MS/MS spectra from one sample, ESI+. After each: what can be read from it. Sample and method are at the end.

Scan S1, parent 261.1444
[130.0499 ... 157 "C5H8NO3+" | 132.1018 ... 1000 "C6H14NO2+" | 198.1124 ... 260 "C10H16NO3+" | 244.1179 ... 259 "C11H18NO5+" | 261.1444 ... 206 "precursor"]
Best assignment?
[M+H]+ of C11H20N2O5; a weak lead is gamma-Glutamylleucine, CC(C)CC(NC(=O)CCC(N)C(=O)O)C(=O)O or something close to it. Elutes at 0.9 min.
Chance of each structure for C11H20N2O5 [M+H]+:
- gamma-Glutamylleucine, CC(C)CC(NC(=O)CCC(N)C(=O)O)C(=O)O, p=0.67
- gamma-Glu-Ile, CCC(C)C(NC(=O)CCC(N)C(=O)O)C(=O)O, p=0.09
- other, p=0.24

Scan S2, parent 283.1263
[120.9661 ... 42 | 152.0318 ... 1000 "C5H7NNaO3+" | 154.0838 ... 835 "C6H13NNaO2+" | 170.0423 ... 215 "C5H9NNaO4+" | 193.0582 ... 45 "C7H10N2NaO3+" | 238.1049 ... 118 "C10H17NNaO4+" | 247.1053 ... 123 | 265.0080 ... 77 | 265.1159 ... 458 "C11H18N2NaO4+" | 266.0999 ... 55 "C11H17NNaO5+" | 283.1264 ... 969 "precursor"]
What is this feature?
[M+Na]+ of C11H20N2O5; a weak lead is gamma-Glutamylleucine, CC(C)CC(NC(=O)CCC(N)C(=O)O)C(=O)O or something close to it. Class: Carboxylic acids and derivatives. Elutes at 1.0 min.
Chance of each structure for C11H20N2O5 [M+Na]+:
- gamma-Glutamylleucine, CC(C)CC(NC(=O)CCC(N)C(=O)O)C(=O)O, p=0.15
- gamma-Glu-Ile, CCC(C)C(NC(=O)CCC(N)C(=O)O)C(=O)O, p=0.05
- other, p=0.80

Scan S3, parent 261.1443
[130.0498 ... 157 "C5H8NO3+" | 132.1017 ... 1000 "C6H14NO2+" | 198.1122 ... 279 "C10H16NO3+" | 244.1177 ... 296 "C11H18NO5+" | 261.1442 ... 222 "precursor"]
Which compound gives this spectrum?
[M+H]+ of C11H20N2O5; a weak lead is gamma-Glutamylleucine, CC(C)CC(NC(=O)CCC(N)C(=O)O)C(=O)O or something close to it. Elutes at 1.0 min.
Chance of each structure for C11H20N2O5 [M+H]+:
- gamma-Glutamylleucine, CC(C)CC(NC(=O)CCC(N)C(=O)O)C(=O)O, p=0.67
- gamma-Glu-Ile, CCC(C)C(NC(=O)CCC(N)C(=O)O)C(=O)O, p=0.09
- other, p=0.24

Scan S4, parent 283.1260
[152.0318 ... 974 "C5H7NNaO3+" | 154.0838 ... 865 "C6H13NNaO2+" | 170.0423 ... 198 "C5H9NNaO4+" | 238.1050 ... 96 "C10H17NNaO4+" | 247.1053 ... 124 | 265.1158 ... 453 "C11H18N2NaO4+" | 266.0999 ... 45 "C11H17NNaO5+" | 283.1263 ... 1000 "precursor"]
Annotation?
[M+Na]+ of C11H20N2O5; a weak lead is gamma-Glutamylleucine, CC(C)CC(NC(=O)CCC(N)C(=O)O)C(=O)O or something close to it. Class: Carboxylic acids and derivatives. Elutes at 1.0 min.
Chance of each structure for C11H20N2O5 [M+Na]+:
- gamma-Glutamylleucine, CC(C)CC(NC(=O)CCC(N)C(=O)O)C(=O)O, p=0.15
- gamma-Glu-Ile, CCC(C)C(NC(=O)CCC(N)C(=O)O)C(=O)O, p=0.05
- other, p=0.80

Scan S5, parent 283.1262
[152.0318 ... 958 "C5H7NNaO3+" | 154.0838 ... 743 "C6H13NNaO2+" | 170.0423 ... 130 "C5H9NNaO4+" | 238.1048 ... 153 "C10H17NNaO4+" | 247.1053 ... 100 | 265.1158 ... 479 "C11H18N2NaO4+" | 266.0996 ... 70 "C11H17NNaO5+" | 266.1190 ... 38 | 283.1263 ... 1000 "precursor"]
Which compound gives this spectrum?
[M+Na]+ of C11H20N2O5; a weak lead is gamma-Glutamylleucine, CC(C)CC(NC(=O)CCC(N)C(=O)O)C(=O)O or something close to it. Elutes at 1.2 min.
Chance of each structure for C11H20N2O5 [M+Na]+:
- gamma-Glutamylleucine, CC(C)CC(NC(=O)CCC(N)C(=O)O)C(=O)O, p=0.15
- gamma-Glu-Ile, CCC(C)C(NC(=O)CCC(N)C(=O)O)C(=O)O, p=0.05
- other, p=0.80

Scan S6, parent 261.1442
[130.0499 ... 161 "C5H8NO3+" | 132.1019 ... 1000 "C6H14NO2+" | 198.1124 ... 247 "C10H16NO3+" | 244.1179 ... 278 "C11H18NO5+" | 261.1444 ... 200 "precursor"]
Annotation?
[M+H]+ of C11H20N2O5; a weak lead is gamma-Glutamylleucine, CC(C)CC(NC(=O)CCC(N)C(=O)O)C(=O)O or something close to it. Class: Carboxylic acids and derivatives. Elutes at 1.3 min.
Chance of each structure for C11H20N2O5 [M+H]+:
- gamma-Glutamylleucine, CC(C)CC(NC(=O)CCC(N)C(=O)O)C(=O)O, p=0.67
- gamma-Glu-Ile, CCC(C)C(NC(=O)CCC(N)C(=O)O)C(=O)O, p=0.09
- other, p=0.24

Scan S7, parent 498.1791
[118.0321 ... 190 "C4H8NOS+" | 136.0427 ... 1000 "C4H10NO2S+" | 257.1175 ... 41 "C16H17O3+" | 271.1327 ... 43 "C17H19O3+" | 289.1432 ... 71 "C17H21O4+" | 299.1276 ... 92 "C18H19O4+" | 317.1383 ... 447 "C18H21O5+" | 318.1420 ... 50 | 345.1332 ... 944 "C19H21O6+" | 346.1364 ... 124 | 347.1490 ... 51 "C19H23O6+" | 363.1437 ... 232 "C19H23O7+" | 480.1689 ... 96 "C23H30NO8S+" | 498.1775 ... 45 "precursor"]
What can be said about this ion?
C23H32NO9S+; most likely C23H31NO9S as [M+H]+. No structure assigned. Elutes at 3.8 min.

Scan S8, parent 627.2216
[118.0321 ... 126 "C4H8NOS+" | 136.0427 ... 706 "C4H10NO2S+" | 202.0531 ... 57 "C8H12NO3S+" | 248.0587 ... 140 "C9H14NO5S+" | 265.0852 ... 1000 | 266.0887 ... 52 | 317.1382 ... 125 | 345.1333 ... 428 | 346.1364 ... 52 | 363.1437 ... 153 | 480.1686 ... 113 "C23H30NO8S+" | 498.1790 ... 84 "C23H32NO9S+" | 609.2112 ... 77 "C28H37N2O11S+" | 610.1943 ... 79 "C28H36NO12S+" | 627.2217 ... 507 "precursor"]
Which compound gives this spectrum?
Ion formula probably C28H39N2O12S+. Elutes at 3.8 min.

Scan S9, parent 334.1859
[101.0598 ... 692 "C5H9O2+" | 109.0649 ... 322 "C7H9O+" | 109.1011 ... 51 "C8H13+" | 111.0441 ... 203 "C6H7O2+" | 111.0804 ... 324 "C7H11O+" | 113.0597 ... 1000 "C6H9O2+" | 113.0960 ... 57 "C7H13O+" | 115.0754 ... 380 "C6H11O2+" | 121.0648 ... 112 "C8H9O+" | 121.1012 ... 60 "C9H13+" | 123.0805 ... 270 | 125.0596 ... 97 "C7H9O2+" | 125.0961 ... 50 "C8H13O+" | 127.0753 ... 112 "C7H11O2+" | 131.0703 ... 429 "C6H11O3+" | 135.0803 ... 47 "C9H11O+" | 137.0962 ... 213 "C9H13O+" | 139.0752 ... 108 "C8H11O2+" | 141.0909 ... 92 "C8H13O2+" | 147.0803 ... 56 "C10H11O+" | 149.0598 ... 404 "C9H9O2+" | 155.1066 ... 91 "C9H15O2+" | 165.0911 ... 69 "C10H13O2+" | 167.0702 ... 105 "C9H11O3+" | 169.0860 ... 290 "C9H13O3+" | 171.1014 ... 114 "C9H15O3+" | 179.1064 ... 60 "C11H15O2+" | 293.1360 ... 135]
Identity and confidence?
C15H28NO7+; most likely C15H24O7 as [M+NH4]+. No structure assigned. Elutes at 4.5 min.

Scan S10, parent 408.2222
[101.0597 ... 1000 "C5H9O2+" | 103.0388 ... 100 "C4H7O3+" | 107.0855 ... 121 "C8H11+" | 109.0648 ... 685 "C7H9O+" | 109.1012 ... 240 "C8H13+" | 111.0441 ... 354 "C6H7O2+" | 111.0804 ... 444 "C7H11O+" | 113.0597 ... 756 "C6H9O2+" | 113.0960 ... 101 "C7H13O+" | 115.0753 ... 868 "C6H11O2+" | 119.0854 ... 82 "C9H11+" | 121.1010 ... 217 "C9H13+" | 123.0805 ... 610 | 125.0597 ... 295 "C7H9O2+" | 125.0959 ... 103 "C8H13O+" | 127.0755 ... 184 "C7H11O2+" | 131.0702 ... 716 "C6H11O3+" | 137.0960 ... 321 "C9H13O+" | 139.0752 ... 106 "C8H11O2+" | 139.1118 ... 114 "C9H15O+" | 141.0908 ... 122 "C8H13O2+" | 145.0496 ... 240 "C6H9O4+" | 155.1063 ... 177 "C9H15O2+" | 165.0910 ... 133 "C10H13O2+" | 169.0859 ... 251 "C9H13O3+" | 171.1014 ... 141 "C9H15O3+" | 179.1062 ... 96 "C11H15O2+" | 237.1095 ... 104]
Best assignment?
C18H34NO9+; most likely C18H30O9 as [M+NH4]+. No structure assigned. Elutes at 4.6 min.

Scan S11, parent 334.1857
[101.0597 ... 576 "C5H9O2+" | 107.0855 ... 48 "C8H11+" | 109.0648 ... 406 "C7H9O+" | 109.1012 ... 62 "C8H13+" | 111.0441 ... 231 "C6H7O2+" | 111.0804 ... 338 "C7H11O+" | 113.0596 ... 1000 "C6H9O2+" | 115.0753 ... 520 "C6H11O2+" | 121.0648 ... 89 "C8H9O+" | 121.1010 ... 84 "C9H13+" | 123.0803 ... 393 | 125.0596 ... 134 "C7H9O2+" | 127.0752 ... 109 "C7H11O2+" | 131.0703 ... 398 "C6H11O3+" | 137.0962 ... 188 "C9H13O+" | 139.0752 ... 117 "C8H11O2+" | 141.0909 ... 103 "C8H13O2+" | 149.0595 ... 343 "C9H9O2+" | 155.1064 ... 89 "C9H15O2+" | 157.0856 ... 77 "C8H13O3+" | 165.0909 ... 79 "C10H13O2+" | 167.0703 ... 57 "C9H11O3+" | 169.0858 ... 340 "C9H13O3+" | 171.1014 ... 146 "C9H15O3+" | 179.1064 ... 76 "C11H15O2+" | 277.1409 ... 46 | 293.1357 ... 127 | 334.1858 ... 56 "precursor"]
Annotation?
C15H28NO7+; most likely C15H24O7 as [M+NH4]+. No structure assigned. Elutes at 4.6 min.

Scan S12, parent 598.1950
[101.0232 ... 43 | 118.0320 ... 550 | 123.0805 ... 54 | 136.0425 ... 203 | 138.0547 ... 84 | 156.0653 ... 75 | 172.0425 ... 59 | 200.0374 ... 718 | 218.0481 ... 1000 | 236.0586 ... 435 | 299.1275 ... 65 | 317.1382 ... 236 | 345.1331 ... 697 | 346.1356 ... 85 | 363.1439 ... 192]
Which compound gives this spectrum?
Candidate ion formulas, none certain: C27H36NO12S+ 0.13. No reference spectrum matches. Elutes at 4.6 min.

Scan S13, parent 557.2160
[118.0321 ... 65 "C4H8NOS+" | 160.0427 ... 129 "C6H10NO2S+" | 178.0533 ... 68 "C6H12NO3S+" | 317.1383 ... 196 | 345.1333 ... 1000 | 346.1365 ... 121 | 363.1438 ... 359 | 364.1475 ... 44 | 522.1793 ... 42 "C25H32NO9S+"]
Annotation?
Ion formula probably C25H37N2O10S+. Elutes at 4.6 min.

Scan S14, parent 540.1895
[118.0320 ... 100 "C4H8NOS+" | 160.0427 ... 157 "C6H10NO2S+" | 178.0531 ... 52 "C6H12NO3S+" | 289.1438 ... 49 "C17H21O4+" | 299.1275 ... 91 "C18H19O4+" | 317.1383 ... 411 "C18H21O5+" | 318.1415 ... 46 | 345.1333 ... 1000 "C19H21O6+" | 346.1367 ... 139 | 363.1439 ... 237 "C19H23O7+"]
What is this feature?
C25H34NO10S+; most likely C25H33NO10S as [M+H]+. No structure assigned. Elutes at 4.6 min.

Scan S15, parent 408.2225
[101.0597 ... 654 "C5H9O2+" | 107.0853 ... 106 "C8H11+" | 109.0648 ... 592 "C7H9O+" | 109.1010 ... 128 "C8H13+" | 111.0440 ... 271 "C6H7O2+" | 111.0805 ... 306 "C7H11O+" | 113.0597 ... 1000 "C6H9O2+" | 114.0677 ... 87 | 115.0754 ... 734 "C6H11O2+" | 121.1009 ... 145 "C9H13+" | 123.0804 ... 446 | 125.0597 ... 200 "C7H9O2+" | 127.0752 ... 125 "C7H11O2+" | 131.0703 ... 516 "C6H11O3+" | 137.0961 ... 143 "C9H13O+" | 139.0751 ... 105 "C8H11O2+" | 141.0909 ... 101 "C8H13O2+" | 145.0495 ... 134 "C6H9O4+" | 155.1066 ... 131 "C9H15O2+" | 157.0858 ... 94 "C8H13O3+" | 165.0910 ... 88 "C10H13O2+" | 169.0859 ... 281 "C9H13O3+" | 171.1013 ... 102 "C9H15O3+" | 266.1870 ... 69 | 313.0208 ... 95 | 313.0365 ... 98 | 313.0518 ... 72 | 313.0680 ... 72]
What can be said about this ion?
C18H34NO9+; most likely C18H30O9 as [M+NH4]+. No structure assigned. Elutes at 4.7 min.

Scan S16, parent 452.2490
[101.0596 ... 431 "C5H9O2+" | 105.0697 ... 103 "C8H9+" | 107.0855 ... 170 "C8H11+" | 109.0647 ... 277 "C7H9O+" | 109.1009 ... 79 "C8H13+" | 111.0438 ... 143 "C6H7O2+" | 111.0805 ... 532 "C7H11O+" | 113.0597 ... 1000 "C6H9O2+" | 115.0753 ... 366 "C6H11O2+" | 121.1011 ... 141 "C9H13+" | 123.0804 ... 663 | 125.0596 ... 260 "C7H9O2+" | 127.0752 ... 100 "C7H11O2+" | 131.0700 ... 325 "C6H11O3+" | 135.0804 ... 101 "C9H11O+" | 137.0958 ... 124 "C9H13O+" | 139.0750 ... 109 "C8H11O2+" | 141.0545 ... 83 "C7H9O3+" | 141.0910 ... 485 "C8H13O2+" | 142.0987 ... 85 | 169.0861 ... 95 "C9H13O3+" | 209.0777 ... 159 | 263.1250 ... 82 | 293.1361 ... 103 | 410.1779 ... 471 | 411.1797 ... 174 | 412.1816 ... 88 | 452.2447 ... 301 "precursor"]
Annotation?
Ion formula probably C20H38NO10+. Elutes at 6.4 min.

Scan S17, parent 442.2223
[123.0417 ... 62 | 137.0572 ... 45 | 191.1794 ... 191 "C14H23+" | 234.0397 ... 108 "C11H8NO5+" | 424.2119 ... 1000 "C25H30NO5+" | 425.2155 ... 161 | 442.2224 ... 592 "precursor"]
Which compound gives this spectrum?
C25H32NO6+; most likely C25H31NO6 as [M+H]+. No structure assigned. Elutes at 6.9 min.

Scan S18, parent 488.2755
[120.9661 ... 43 | 311.2580 ... 96 "C19H35O3+" | 413.2063 ... 257 "C19H35NaO6P+" | 431.2168 ... 1000 "C19H37NaO7P+" | 432.2203 ... 130]
What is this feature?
C22H44NNaO7P+; most likely C22H44NO7P as [M+Na]+. No structure assigned. A better scan would help confirm this. Elutes at 6.9 min.

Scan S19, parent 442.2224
[123.0416 ... 57 | 191.1793 ... 129 "C14H23+" | 234.0396 ... 106 "C11H8NO5+" | 300.2614 ... 57 | 424.2117 ... 1000 "C25H30NO5+" | 425.2150 ... 172 | 442.2224 ... 501 "precursor"]
Which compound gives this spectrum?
C25H32NO6+; most likely C25H31NO6 as [M+H]+. No structure assigned. Elutes at 7.0 min.

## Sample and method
Organism: Streptomyces sp.
Mass spectrometer: Q Exactive
Time: 14 days
Method: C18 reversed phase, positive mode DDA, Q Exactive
Extract: methanol
Material: culture extract
Medium: ISP-2 agar
Title: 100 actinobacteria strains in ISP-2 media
